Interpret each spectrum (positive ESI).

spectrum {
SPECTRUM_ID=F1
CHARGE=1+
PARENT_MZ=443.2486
73.029 100 "C3H5O2+"
89.060 93 "C4H9O2+"
133.086 50
80.948 6
177.112 6 "C8H17O4+"
428.311 5
105.108 5
268.115 4
384.190 4
249.160 4
}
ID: Ion C19H39O11+, likely [M+H]+ of C19H38O11; structure open. (p = 0.76). tR 2.1 min.
Ranked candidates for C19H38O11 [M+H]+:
  0.17 O=COCCOCCOCCOCCOCCOCCOCCOCCOCCO (in silico)
  0.05 O=C(O)CCOCCOCCOCCOCCOCCOCCOCCOCCO
  0.78 other

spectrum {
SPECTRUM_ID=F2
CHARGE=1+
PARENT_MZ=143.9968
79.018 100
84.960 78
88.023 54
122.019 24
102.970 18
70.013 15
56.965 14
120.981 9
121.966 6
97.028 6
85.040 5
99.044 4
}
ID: Low-mass fragments fit 97.028 C5H5O2+, 79.018 C5H3O+. Formula: undetermined. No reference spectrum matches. tR 2.3 min.

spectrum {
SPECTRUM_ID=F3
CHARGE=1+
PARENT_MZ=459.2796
89.060 100 "C4H9O2+"
133.086 53
177.112 12 "C8H17O4+"
87.044 11 "C4H7O2+"
73.029 8 "C3H5O2+"
}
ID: Tentatively decaethylene glycol, OCCOCCOCCOCCOCCOCCOCCOCCOCCOCCO (C20H42O11, [M+H]+). Likely class: Organooxygen compounds. (p = 0.67). tR 2.5 min.
Ranked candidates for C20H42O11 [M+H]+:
  0.67 decaethylene glycol, OCCOCCOCCOCCOCCOCCOCCOCCOCCOCCO
  0.33 other

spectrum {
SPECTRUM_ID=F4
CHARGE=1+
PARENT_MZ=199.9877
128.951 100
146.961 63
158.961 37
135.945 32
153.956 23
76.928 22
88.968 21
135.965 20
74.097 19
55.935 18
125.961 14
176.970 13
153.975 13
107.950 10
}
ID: Likely inorganic or metal-containing ion. (p = 0.80). tR 2.5 min.

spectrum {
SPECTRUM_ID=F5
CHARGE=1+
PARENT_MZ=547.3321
89.060 100 "C4H9O2+ from *CCOCCO"
133.086 49
87.044 11 "C4H7O2+"
177.112 10 "C8H17O4+ from *CCOCCOCCOCCO"
}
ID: Likely dodecaethylene glycol, OCCOCCOCCOCCOCCOCCOCCOCCOCCOCCOCCOCCO (C24H50O13, [M+H]+). Likely class: Organooxygen compounds. (p = 0.84). tR 2.1 min.
Ranked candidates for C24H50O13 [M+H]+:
  0.84 dodecaethylene glycol, OCCOCCOCCOCCOCCOCCOCCOCCOCCOCCOCCOCCO
  0.16 other

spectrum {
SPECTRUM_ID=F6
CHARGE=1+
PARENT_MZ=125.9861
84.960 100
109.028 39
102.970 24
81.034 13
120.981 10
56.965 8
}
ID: Likely inorganic or metal-containing ion. (p = 0.80). tR 2.3 min.

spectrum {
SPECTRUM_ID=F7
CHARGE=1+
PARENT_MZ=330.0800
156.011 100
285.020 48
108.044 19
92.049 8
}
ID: Low-mass fragments fit 108.044 C6H6NO+, 92.049 C6H6N+. Formula: undetermined. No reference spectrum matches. tR 2.2 min.

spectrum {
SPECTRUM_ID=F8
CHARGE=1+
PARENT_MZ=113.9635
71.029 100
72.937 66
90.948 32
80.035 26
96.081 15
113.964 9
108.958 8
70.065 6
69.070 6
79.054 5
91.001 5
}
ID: Probably not a sample metabolite as such: iron adduct ion, FeC2H4NO+. This scan alone may not settle the call. (p = 0.95). tR 2.2 min.

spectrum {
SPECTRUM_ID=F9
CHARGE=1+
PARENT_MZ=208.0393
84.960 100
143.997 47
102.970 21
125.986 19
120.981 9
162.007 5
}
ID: Probably not a sample metabolite as such: calcium adduct ion, CaC7H10N3O2+. (p = 0.80). tR 2.1 min.

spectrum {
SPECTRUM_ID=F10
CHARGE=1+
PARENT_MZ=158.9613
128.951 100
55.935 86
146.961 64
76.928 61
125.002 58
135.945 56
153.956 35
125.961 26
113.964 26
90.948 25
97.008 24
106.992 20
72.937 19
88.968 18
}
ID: Likely inorganic or metal-containing ion. (p = 0.80). tR 2.2 min.

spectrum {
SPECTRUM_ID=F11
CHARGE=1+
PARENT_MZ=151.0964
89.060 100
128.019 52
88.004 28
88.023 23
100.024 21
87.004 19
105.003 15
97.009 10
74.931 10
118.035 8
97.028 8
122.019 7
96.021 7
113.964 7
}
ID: Tentatively Triethylene glycol, OCCOCCOCCO (C6H14O4, [M+H]+). Much of the strong signal is not assigned to this ion. tR 2.2 min.

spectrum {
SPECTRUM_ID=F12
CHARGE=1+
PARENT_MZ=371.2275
89.060 100 "C4H9O2+ from *CCOCCO"
133.086 59
177.112 10 "C8H17O4+ from *CCOCCOCCOCCO"
73.029 6 "C3H5O2+"
327.200 6 "C14H31O8+"
87.044 5 "C4H7O2+"
}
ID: Likely Octaethylene glycol, OCCOCCOCCOCCOCCOCCOCCOCCO (C16H34O9, [M+H]+). Likely class: Organooxygen compounds. (p = 0.73). tR 2.2 min.
Ranked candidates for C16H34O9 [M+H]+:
  0.73 Octaethylene glycol, OCCOCCOCCOCCOCCOCCOCCOCCO
  0.27 other

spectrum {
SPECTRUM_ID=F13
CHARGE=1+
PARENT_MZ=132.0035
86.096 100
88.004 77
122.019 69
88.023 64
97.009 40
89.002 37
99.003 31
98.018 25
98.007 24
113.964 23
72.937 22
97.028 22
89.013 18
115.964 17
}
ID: Formula: undetermined. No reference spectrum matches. tR 2.3 min.

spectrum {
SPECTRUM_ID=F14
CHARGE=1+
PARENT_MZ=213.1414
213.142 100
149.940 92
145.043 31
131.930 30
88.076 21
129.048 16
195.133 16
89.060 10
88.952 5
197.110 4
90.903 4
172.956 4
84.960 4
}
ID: Formula: undetermined. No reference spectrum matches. tR 2.6 min.

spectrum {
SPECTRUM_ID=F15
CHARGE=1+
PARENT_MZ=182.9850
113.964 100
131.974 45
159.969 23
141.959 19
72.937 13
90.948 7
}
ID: Likely inorganic or metal-containing ion. (p = 0.80). tR 2.1 min.

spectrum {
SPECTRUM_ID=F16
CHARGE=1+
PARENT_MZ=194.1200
194.117 100 "precursor"
135.044 55 "C8H7O2+"
89.060 20
58.066 17 "C3H8N+"
133.086 6
107.049 3 "C7H7O+"
138.066 2
87.044 2 "C4H7O2+"
}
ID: Ion C11H16NO2+, likely [M+H]+ of C11H15NO2; structure open. (p = 0.84). tR 2.4 min.
Ranked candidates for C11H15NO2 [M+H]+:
  0.20 Butyl 4-aminobenzoate, CCCCOC(=O)c1ccc(N)cc1
  0.04 pentyl pyridine-4-carboxylate, CCCCCOC(=O)c1ccncc1
  0.76 other

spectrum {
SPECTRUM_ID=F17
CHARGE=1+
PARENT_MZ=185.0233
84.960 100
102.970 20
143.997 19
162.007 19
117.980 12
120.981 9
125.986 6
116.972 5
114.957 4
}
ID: Probably not a sample metabolite as such: calcium adduct ion, CaC5H9N2O3+. (p = 0.93). tR 2.5 min.

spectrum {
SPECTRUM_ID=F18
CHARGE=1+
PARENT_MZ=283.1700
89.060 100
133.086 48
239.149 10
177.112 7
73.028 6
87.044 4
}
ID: Low-mass fragments fit 89.060 C4H9O2+, 73.028 C3H5O2+. Possible markers: 89.060 (polyethylene glycol unit). Formula: undetermined. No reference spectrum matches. tR 2.3 min.

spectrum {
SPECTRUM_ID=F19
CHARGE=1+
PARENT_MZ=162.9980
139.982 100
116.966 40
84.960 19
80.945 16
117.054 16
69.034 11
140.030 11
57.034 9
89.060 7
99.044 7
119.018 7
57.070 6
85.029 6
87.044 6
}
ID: Likely inorganic or metal-containing ion. This scan alone may not settle the call. (p = 0.78). tR 2.3 min.

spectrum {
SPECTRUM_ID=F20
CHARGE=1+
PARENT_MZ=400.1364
400.137 100 "precursor"
89.060 73 "C4H9O2+"
73.029 67 "C3H5O2+"
133.086 37
207.026 18 "C8H8NaO5+"
194.118 12 "C11H16NO2+"
164.108 5 "C10H14NO+"
85.101 5 "C6H13+"
80.948 5
354.096 5 "C17H17NNaO6+"
177.112 4 "C8H17O4+"
192.063 4 "C8H11NNaO3+"
71.086 4 "C5H11+"
129.055 3 "C6H9O3+"
}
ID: Ion formula probably C19H23NNaO7+. Another ion of the same compound would help confirm this. (p = 0.69). tR 2.4 min.

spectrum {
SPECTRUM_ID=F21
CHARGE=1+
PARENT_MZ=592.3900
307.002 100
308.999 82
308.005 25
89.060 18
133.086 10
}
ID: Ion formula probably C26H58NO13+. This scan alone may not settle the call. tR 2.1 min.

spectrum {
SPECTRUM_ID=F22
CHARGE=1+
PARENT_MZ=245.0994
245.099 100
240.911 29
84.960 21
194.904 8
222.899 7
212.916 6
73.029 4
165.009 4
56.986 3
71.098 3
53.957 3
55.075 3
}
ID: Ion formula C9H18NaO6+; adduct and structure open. Another ion of the same compound would help confirm this. tR 2.4 min.

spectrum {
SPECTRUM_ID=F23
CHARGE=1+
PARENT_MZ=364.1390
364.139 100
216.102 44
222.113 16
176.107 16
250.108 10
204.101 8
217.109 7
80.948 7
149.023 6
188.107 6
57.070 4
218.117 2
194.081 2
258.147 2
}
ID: Mass differences fit C6H8O6 to 188.107. Tentative formulas, best first: C18H22NO7+ (score 0.85, explains 83%). Under C18H22NO7+: peaks explained: 250.108 C13H16NO4+, 222.113 C12H16NO3+, 218.117 C13H16NO2+, 216.102 C13H14NO2+, 194.081 C10H12NO3+, 188.107 C12H14NO+, 176.107 C11H14NO+, 149.023 C8H5O3+, 57.070 C4H9+. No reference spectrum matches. tR 2.5 min.

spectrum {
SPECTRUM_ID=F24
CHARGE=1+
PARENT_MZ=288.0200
156.011 100 "C6H6NO2S+"
108.044 43 "C6H6NO+"
92.049 23 "C6H6N+"
158.007 17
157.015 14
109.048 6
110.060 4 "C6H8NO+"
}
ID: Tentatively Cc1onc(NS(=O)(=O)c2ccc(N)cc2)c1Cl (C10H10ClN3O3S, [M+H]+). (p = 0.67). tR 2.1 min.
Ranked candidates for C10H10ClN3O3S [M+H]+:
  0.67 Cc1onc(NS(=O)(=O)c2ccc(N)cc2)c1Cl
  0.33 other

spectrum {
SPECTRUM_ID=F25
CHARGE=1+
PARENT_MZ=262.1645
87.044 100 "C4H7O2+"
84.960 15
57.070 9 "C4H9+"
152.045 7
105.033 7 "C7H5O+"
53.023 6
}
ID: Ion formula probably C12H24NO5+. (p = 0.63). tR 2.1 min.

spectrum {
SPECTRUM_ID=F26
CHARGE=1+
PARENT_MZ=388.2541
89.060 100 "C4H9O2+ from *CCOCCO"
133.086 60
371.228 23 "C16H35O9+"
177.112 18 "C8H17O4+ from *CCOCCOCCOCCO"
216.065 6
313.060 6
87.044 5 "C4H7O2+"
}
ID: Likely Octaethylene glycol, OCCOCCOCCOCCOCCOCCOCCOCCO (C16H34O9, [M+NH4]+). Likely class: Organooxygen compounds. (p = 0.90). tR 2.1 min.
Ranked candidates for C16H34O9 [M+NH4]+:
  0.90 Octaethylene glycol, OCCOCCOCCOCCOCCOCCOCCOCCO
  0.10 other

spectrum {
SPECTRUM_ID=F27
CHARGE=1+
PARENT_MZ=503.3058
89.060 100 "C4H9O2+"
133.086 56
73.029 12 "C3H5O2+"
80.948 11
87.044 8 "C4H7O2+"
177.113 7 "C8H17O4+"
499.014 6
363.148 6
363.194 6
73.065 6 "C4H9O+"
221.035 5
291.148 5
}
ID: Tentatively undecaethylene glycol, OCCOCCOCCOCCOCCOCCOCCOCCOCCOCCOCCO (C22H46O12, [M+H]+). Likely class: Organooxygen compounds. (p = 0.56). tR 2.6 min.
Ranked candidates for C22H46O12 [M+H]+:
  0.56 undecaethylene glycol, OCCOCCOCCOCCOCCOCCOCCOCCOCCOCCOCCO
  0.44 other

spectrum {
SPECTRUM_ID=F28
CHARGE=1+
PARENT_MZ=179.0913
73.029 100 "C3H5O2+"
56.965 31
116.002 15
97.991 13
89.060 12 "C4H9O2+"
119.049 11
155.975 8
}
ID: Ion formula probably C7H15O5+. (p = 0.63). tR 2.3 min.
Ranked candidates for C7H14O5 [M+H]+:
  0.40 2-[2-(2-hydroxyethoxy)ethoxy]ethyl formate, O=COCCOCCOCCO
  0.60 other

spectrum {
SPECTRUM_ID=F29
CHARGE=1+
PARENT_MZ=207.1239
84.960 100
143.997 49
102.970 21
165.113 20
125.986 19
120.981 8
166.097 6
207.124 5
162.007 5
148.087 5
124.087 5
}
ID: Ion formula probably C10H15N4O+. This spectrum alone may not be enough to confirm it. Much of the strong signal is not assigned to this ion. tR 2.5 min.

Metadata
Instrument: Q Exactive
Preparation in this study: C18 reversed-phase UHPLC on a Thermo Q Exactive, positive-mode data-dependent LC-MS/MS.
Run type: standard
Material: standard mix
Method: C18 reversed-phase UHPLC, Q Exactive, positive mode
Study: EMP 500 Metabolomics
